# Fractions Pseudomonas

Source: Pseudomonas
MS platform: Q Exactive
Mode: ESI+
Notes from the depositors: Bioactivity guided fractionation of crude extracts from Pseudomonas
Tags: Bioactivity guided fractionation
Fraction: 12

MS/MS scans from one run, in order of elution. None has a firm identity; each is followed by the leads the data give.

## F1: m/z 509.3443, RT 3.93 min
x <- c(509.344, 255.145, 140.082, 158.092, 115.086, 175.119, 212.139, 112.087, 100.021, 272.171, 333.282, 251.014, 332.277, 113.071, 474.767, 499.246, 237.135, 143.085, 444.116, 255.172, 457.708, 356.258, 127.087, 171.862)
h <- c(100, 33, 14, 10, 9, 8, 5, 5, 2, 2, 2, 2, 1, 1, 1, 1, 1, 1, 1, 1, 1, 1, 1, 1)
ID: Small ions: 158.092 C6H12N3O2+, 140.082 C6H10N3O+, 115.086 C5H11N2O+.

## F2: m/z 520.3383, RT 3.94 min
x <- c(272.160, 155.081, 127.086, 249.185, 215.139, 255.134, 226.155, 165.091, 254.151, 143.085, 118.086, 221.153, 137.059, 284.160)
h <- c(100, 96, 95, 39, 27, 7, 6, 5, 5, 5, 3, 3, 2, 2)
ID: Ion formula probably C28H46N3O6+. Confidence 0.80.
Peak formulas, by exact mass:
  272.160 = C12H22N3O4+
  255.134 = C12H19N2O4+
  254.151 = C12H20N3O3+
  249.185 = C16H25O2+
  226.155 = C11H20N3O2+
  215.139 = C10H19N2O3+
  165.091 = C10H13O2+
  155.081 = C7H11N2O2+
  143.085 = C11H11+
  127.086 = C6H11N2O+

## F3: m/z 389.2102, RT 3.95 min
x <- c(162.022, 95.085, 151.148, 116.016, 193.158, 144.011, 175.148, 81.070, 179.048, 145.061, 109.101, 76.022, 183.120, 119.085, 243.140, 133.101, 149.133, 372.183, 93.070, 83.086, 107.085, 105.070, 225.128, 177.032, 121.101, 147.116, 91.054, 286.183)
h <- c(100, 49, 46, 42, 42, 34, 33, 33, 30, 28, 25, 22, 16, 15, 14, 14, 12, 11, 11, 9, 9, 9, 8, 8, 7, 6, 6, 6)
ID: C18H33N2O5S+; most likely C18H32N2O5S as [M+H]+. No structure assigned. Likely class: Carboxylic acids and derivatives. Confidence 0.80.
Peak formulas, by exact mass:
  372.183 = C18H30NO5S+ (loss of NH3)
  286.183 = C15H28NO2S+
  243.140 = C13H23O2S+
  225.128 = C16H17O+
  193.158 = C13H21O+
  183.120 = C11H19S+
  175.148 = C13H19+
  162.022 = C5H8NO3S+
  151.148 = C11H19+
  149.133 = C11H17+
  147.116 = C11H15+
  145.061 = C5H9N2O3+
  144.011 = C5H6NO2S+
  133.101 = C10H13+
  121.101 = C9H13+
  119.085 = C9H11+
  116.016 = C4H6NOS+
  109.101 = C8H13+
  107.085 = C8H11+
  105.070 = C8H9+
  95.085 = C7H11+
  93.070 = C7H9+
  91.054 = C7H7+
  83.086 = C6H11+
  81.070 = C6H9+
  76.022 = C2H6NS+

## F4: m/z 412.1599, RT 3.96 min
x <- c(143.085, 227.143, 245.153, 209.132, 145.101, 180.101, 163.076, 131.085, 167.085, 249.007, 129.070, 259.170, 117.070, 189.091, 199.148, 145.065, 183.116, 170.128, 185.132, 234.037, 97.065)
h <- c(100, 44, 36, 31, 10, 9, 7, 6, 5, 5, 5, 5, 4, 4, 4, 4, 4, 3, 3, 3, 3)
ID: Formula candidates: C19H26NO9+ 0.84. If right, neutral C19H22O9, [M+NH4]+. If C19H26NO9+: main product ions: 259.170 C17H23O2+, 245.153 C16H21O2+, 227.143 C16H19O+, 209.132 C16H17+, 189.091 C12H13O2+, 180.101 C10H14NO2+, 167.085 C13H11+, 163.076 C10H11O2+, 145.101 C11H13+, 143.085 C11H11+, 131.085 C10H11+, 129.070 C10H9+, 117.070 C9H9+.

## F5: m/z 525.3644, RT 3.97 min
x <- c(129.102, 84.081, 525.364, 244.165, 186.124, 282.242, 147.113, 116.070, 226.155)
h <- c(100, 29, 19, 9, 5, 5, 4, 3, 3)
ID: Ion formula probably C27H49N4O6+. Likely class: Carboxylic acids and derivatives. Confidence 0.81.
Peak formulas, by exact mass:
  525.364 = precursor
  282.242 = C17H32NO2+
  244.165 = C11H22N3O3+
  186.124 = C8H16N3O2+
  129.102 = C6H13N2O+
  84.081 = C5H10N+

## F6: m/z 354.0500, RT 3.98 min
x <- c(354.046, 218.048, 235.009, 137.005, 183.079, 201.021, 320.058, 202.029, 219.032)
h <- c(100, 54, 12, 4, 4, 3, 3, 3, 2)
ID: Not annotated.

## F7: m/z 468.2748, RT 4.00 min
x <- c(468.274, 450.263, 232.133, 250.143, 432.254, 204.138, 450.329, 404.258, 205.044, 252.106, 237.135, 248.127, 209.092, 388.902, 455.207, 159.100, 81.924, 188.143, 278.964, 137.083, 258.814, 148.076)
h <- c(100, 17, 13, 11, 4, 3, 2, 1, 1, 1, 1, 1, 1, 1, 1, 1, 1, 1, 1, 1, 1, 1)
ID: Ion formula probably C28H38NO5+. Confidence 0.83.
Peak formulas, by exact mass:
  468.274 = precursor
  450.263 = C28H36NO4+ (loss of H2O)
  432.254 = C28H34NO3+ (loss of 2 H2O)
  404.258 = C27H34NO2+ (loss of CH2O2 + H2O)
  250.143 = C14H20NO3+
  248.127 = C14H18NO3+
  232.133 = C14H18NO2+
  204.138 = C13H18NO+
Structure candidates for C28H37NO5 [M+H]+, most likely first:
  Drechmerin B, CC(C)(O)C1CC(O)C2(C(=O)O)C(CCC3(C)C2CCC2Cc4c([nH]c5ccccc45)C23C)O1 (0.26)
  other (0.74)

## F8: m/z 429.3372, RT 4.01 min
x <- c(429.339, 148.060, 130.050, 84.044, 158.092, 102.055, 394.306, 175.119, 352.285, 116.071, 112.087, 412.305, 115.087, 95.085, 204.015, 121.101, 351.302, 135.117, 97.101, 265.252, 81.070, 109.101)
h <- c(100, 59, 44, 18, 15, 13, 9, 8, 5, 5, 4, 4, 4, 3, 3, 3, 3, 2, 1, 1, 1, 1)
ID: Small ions: 130.050 C5H8NO3+, 121.101 C9H13+, 116.071 C5H10NO2+, 115.087 C5H11N2O+, 112.087 C5H10N3+, 102.055 C4H8NO2+, 95.085 C7H11+, 84.044 C4H6NO+. Commonly read as 84.044 (glutamate or glutamine fragment), though other structures fit.

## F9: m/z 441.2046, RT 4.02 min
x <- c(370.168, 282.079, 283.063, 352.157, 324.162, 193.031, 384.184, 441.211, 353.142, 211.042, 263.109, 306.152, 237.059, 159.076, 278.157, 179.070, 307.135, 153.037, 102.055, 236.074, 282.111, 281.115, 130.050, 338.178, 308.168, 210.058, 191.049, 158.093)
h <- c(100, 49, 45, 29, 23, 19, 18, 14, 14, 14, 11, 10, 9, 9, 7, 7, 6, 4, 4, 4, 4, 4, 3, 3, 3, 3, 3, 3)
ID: Small ions: 159.076 C6H11N2O3+. Formula candidates: C21H33N2O6S+ 0.29.

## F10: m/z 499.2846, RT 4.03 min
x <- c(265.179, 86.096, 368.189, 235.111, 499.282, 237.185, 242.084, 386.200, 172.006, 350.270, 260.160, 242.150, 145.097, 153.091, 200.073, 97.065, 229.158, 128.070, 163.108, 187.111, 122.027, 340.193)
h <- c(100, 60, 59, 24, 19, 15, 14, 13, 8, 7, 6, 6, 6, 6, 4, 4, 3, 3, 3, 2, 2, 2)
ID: Small ions: 145.097 C6H13N2O2+, 86.096 C5H12N+. Commonly read as 86.096 (leucine or isoleucine immonium), though other structures fit. Formula candidates: C25H43N2O6S+ 0.18.

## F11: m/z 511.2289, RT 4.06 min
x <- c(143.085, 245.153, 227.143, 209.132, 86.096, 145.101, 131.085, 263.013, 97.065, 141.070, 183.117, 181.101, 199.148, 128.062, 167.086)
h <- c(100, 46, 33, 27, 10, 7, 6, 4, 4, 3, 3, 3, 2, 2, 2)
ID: Small ions: 145.101 C11H13+, 143.085 C11H11+, 131.085 C10H11+, 86.096 C5H12N+. Formula candidates: C24H35N2O10+ 0.48; C25H39N2O5S2+ 0.11.

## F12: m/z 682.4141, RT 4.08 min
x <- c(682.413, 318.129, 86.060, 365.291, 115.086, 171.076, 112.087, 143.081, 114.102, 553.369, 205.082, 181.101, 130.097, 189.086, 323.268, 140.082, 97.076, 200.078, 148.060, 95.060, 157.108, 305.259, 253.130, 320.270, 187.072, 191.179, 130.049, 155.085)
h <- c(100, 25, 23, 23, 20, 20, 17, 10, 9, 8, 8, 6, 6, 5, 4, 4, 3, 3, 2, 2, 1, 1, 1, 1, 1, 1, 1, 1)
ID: Neutral losses: C5H7NO3 to 553.369. Small ions: 171.076 C7H11N2O3+, 157.108 C6H13N4O+, 143.081 C6H11N2O2+, 140.082 C6H10N3O+, 130.097 C5H12N3O+, 115.086 C5H11N2O+, 114.102 C5H12N3+, 112.087 C5H10N3+, 97.076 C5H9N2+, 95.060 C5H7N2+, 86.060 C4H8NO+.

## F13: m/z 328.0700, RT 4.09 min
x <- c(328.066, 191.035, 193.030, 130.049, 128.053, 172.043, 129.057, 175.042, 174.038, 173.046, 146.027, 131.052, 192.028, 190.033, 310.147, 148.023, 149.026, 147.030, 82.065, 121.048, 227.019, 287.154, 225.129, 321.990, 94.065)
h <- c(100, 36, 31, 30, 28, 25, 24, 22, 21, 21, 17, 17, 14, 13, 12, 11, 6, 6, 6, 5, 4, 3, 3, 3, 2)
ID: Small ions: 94.065 C6H8N+, 82.065 C5H8N+.

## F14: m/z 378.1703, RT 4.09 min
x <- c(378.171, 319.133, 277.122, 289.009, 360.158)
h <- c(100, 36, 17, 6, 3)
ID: Ion formula probably C23H24NO4+. Confidence 0.59.
Peak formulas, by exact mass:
  378.171 = precursor
  360.158 = C23H22NO3+ (loss of H2O)
  319.133 = C21H19O3+ (loss of C2H5NO)
  277.122 = C19H17O2+

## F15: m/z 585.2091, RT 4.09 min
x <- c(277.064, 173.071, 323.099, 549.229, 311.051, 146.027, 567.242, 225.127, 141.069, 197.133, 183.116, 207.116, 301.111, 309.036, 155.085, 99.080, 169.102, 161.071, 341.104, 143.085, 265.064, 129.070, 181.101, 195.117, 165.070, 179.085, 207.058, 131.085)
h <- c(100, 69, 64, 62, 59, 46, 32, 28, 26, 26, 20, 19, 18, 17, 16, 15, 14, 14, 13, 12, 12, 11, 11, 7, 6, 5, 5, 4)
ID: Small ions: 169.102 C13H13+, 155.085 C12H11+, 143.085 C11H11+, 141.069 C11H9+, 129.070 C10H9+.

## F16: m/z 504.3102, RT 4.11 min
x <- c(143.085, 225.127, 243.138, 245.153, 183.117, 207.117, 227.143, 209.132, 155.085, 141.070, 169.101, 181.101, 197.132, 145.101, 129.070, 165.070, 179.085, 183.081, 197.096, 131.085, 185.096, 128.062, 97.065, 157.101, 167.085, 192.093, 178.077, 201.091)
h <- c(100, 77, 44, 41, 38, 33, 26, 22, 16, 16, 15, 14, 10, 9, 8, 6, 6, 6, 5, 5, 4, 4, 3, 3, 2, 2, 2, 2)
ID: Ion formula probably C32H42NO4+. Confidence 0.77.
Peak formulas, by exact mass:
  245.153 = C16H21O2+
  243.138 = C16H19O2+
  227.143 = C16H19O+
  225.127 = C16H17O+
  209.132 = C16H17+
  207.117 = C16H15+
  197.132 = C15H17+
  197.096 = C14H13O+
  183.117 = C14H15+
  183.081 = C13H11O+
  181.101 = C14H13+
  179.085 = C14H11+
  169.101 = C13H13+
  165.070 = C13H9+
  155.085 = C12H11+
  145.101 = C11H13+
  143.085 = C11H11+
  141.070 = C11H9+
  131.085 = C10H11+
  129.070 = C10H9+

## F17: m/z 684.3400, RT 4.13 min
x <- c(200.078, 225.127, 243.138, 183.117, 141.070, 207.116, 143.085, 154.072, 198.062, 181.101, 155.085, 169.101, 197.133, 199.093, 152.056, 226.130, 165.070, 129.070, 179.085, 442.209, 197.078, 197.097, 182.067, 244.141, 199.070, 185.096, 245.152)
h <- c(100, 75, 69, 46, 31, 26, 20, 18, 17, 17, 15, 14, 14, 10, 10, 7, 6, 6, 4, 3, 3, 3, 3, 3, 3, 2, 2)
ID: Small ions: 169.101 C13H13+, 155.085 C12H11+, 143.085 C11H11+, 141.070 C11H9+, 129.070 C10H9+.

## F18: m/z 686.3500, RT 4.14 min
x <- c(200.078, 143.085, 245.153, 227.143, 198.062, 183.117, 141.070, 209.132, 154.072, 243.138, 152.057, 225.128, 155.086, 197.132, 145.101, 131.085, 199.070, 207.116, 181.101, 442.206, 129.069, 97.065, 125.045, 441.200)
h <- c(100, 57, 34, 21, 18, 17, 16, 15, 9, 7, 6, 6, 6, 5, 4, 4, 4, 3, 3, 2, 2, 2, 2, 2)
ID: Ion formula probably C38H48N5O7+. Confidence 0.51.
Peak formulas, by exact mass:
  245.153 = C16H21O2+
  243.138 = C16H19O2+
  227.143 = C16H19O+
  225.128 = C16H17O+
  209.132 = C16H17+
  200.078 = C6H10N5O3+
  198.062 = C6H8N5O3+
  197.132 = C15H17+
  183.117 = C14H15+
  155.086 = C12H11+
  154.072 = C5H8N5O+
  152.057 = C5H6N5O+
  145.101 = C11H13+
  143.085 = C11H11+
  141.070 = C11H9+

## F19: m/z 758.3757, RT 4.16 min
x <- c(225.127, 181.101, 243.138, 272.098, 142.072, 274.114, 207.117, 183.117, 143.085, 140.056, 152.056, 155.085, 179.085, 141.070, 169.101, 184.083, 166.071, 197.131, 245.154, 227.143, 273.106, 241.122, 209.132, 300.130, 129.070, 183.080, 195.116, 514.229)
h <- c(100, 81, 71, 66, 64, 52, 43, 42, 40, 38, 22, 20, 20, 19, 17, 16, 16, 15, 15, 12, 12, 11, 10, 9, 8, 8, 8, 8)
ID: Small ions: 169.101 C13H13+, 155.085 C12H11+, 143.085 C11H11+, 141.070 C11H9+, 129.070 C10H9+.
